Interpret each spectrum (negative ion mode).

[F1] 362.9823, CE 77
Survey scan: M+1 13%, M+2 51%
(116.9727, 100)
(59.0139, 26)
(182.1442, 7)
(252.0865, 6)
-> Likely salt cluster ion: C8H12O8ClNa4-. A better scan would help confirm this. Observed at 9.0 min.

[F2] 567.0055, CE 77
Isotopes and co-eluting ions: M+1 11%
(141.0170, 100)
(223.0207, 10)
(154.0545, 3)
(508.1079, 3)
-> Best ion formula, uncertain: C11H18N6O15P3-. Observed at 9.0 min.
Candidates for C10H17N6O13P3 [M+HCOO]-, with the chance of each: 5'-Guanylyl imidodiphosphate, N=c1nc(O)c2ncn(C3OC(COP(=O)(O)OP(=O)(O)NP(=O)(O)O)C(O)C3O)c2[nH]1 (0.37) | none of these (0.63)

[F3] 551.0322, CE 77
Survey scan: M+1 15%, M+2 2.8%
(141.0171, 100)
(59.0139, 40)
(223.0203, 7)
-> Likely salt cluster ion: C14H21O14Na6-. Observed at 9.0 min.

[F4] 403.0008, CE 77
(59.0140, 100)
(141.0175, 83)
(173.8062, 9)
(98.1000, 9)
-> Likely salt cluster ion: C10H15O10Na3K-. A better scan would help confirm this. Observed at 9.0 min.

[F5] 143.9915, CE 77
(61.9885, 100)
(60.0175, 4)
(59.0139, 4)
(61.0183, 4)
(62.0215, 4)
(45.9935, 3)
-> Likely salt cluster ion: C2H3NO5Na-. Observed at 9.0 min.

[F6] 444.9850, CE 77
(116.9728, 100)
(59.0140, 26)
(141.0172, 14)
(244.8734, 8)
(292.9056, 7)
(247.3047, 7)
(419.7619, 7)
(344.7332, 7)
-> Reads as inorganic or metal-containing ion. A better scan would help confirm this. Observed at 9.0 min.

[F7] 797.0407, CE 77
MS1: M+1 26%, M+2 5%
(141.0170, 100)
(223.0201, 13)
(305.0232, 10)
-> Likely salt cluster ion: C20H30O20Na9-. Observed at 9.0 min.

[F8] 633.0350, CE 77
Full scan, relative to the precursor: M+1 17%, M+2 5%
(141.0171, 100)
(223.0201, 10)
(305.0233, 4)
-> Likely salt cluster ion: C16H24O16Na7-. Observed at 9.0 min.

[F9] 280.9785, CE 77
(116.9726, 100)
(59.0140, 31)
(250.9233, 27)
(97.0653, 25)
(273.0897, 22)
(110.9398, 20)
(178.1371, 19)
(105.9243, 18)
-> Likely salt cluster ion: C6H9O6ClNa3-. A better scan would help confirm this. Observed at 9.0 min.

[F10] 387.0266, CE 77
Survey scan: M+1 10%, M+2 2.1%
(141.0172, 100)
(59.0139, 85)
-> Likely salt cluster ion: C10H15O10Na4-. Observed at 9.0 min.

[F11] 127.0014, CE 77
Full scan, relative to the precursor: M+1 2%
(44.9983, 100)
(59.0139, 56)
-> Likely salt cluster ion: C3H4O4Na-. Observed at 9.0 min.

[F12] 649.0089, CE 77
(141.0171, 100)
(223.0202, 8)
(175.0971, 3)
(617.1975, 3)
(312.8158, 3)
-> Likely salt cluster ion: C14H24O18PNa6-. A better scan would help confirm this. Observed at 9.0 min.

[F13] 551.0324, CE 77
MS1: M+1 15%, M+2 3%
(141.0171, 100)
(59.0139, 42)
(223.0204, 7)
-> Likely salt cluster ion: C14H21O14Na6-. Observed at 9.0 min.

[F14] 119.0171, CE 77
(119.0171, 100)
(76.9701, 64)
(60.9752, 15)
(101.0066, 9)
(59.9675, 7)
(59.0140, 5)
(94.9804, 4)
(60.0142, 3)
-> Best ion formula, uncertain: C4H7O2S-. Observed at 9.0 min.
Peak formulas, by exact mass: 59.0140 C2H3O2- loss of C2H4S | 60.9752 CHOS- loss of C3H6O | 76.9701 CHO2S- loss of C3H6 | 101.0066 C4H5OS- loss of H2O | 119.0171 C4H7O2S- (precursor)

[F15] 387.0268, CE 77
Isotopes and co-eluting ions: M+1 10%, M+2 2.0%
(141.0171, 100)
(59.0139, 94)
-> Likely salt cluster ion: C10H15O10Na4-. Observed at 9.0 min.

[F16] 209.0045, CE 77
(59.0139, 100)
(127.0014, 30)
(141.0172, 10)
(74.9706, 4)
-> Likely salt cluster ion: C5H7O6Na2-. Observed at 9.0 min.

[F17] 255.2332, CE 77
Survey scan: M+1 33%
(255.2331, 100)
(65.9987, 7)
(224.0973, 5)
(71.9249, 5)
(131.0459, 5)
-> Ion formula C16H31O2-; adduct and structure open. Observed at 9.0 min.

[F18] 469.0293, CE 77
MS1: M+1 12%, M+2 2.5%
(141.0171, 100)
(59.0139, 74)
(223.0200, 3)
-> Likely salt cluster ion: C12H18O12Na5-. Observed at 9.0 min.

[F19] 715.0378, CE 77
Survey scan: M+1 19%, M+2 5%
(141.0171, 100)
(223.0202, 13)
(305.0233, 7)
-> Likely salt cluster ion: C18H27O18Na8-. Observed at 9.0 min.

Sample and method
Sample origin: Escherichia coli
Instrument: Thermo Orbitrap Exploris 240
Time: 2 h
Treatment: untreated growth control
Material: bacterial cell pellet
Strain: clinical isolate
This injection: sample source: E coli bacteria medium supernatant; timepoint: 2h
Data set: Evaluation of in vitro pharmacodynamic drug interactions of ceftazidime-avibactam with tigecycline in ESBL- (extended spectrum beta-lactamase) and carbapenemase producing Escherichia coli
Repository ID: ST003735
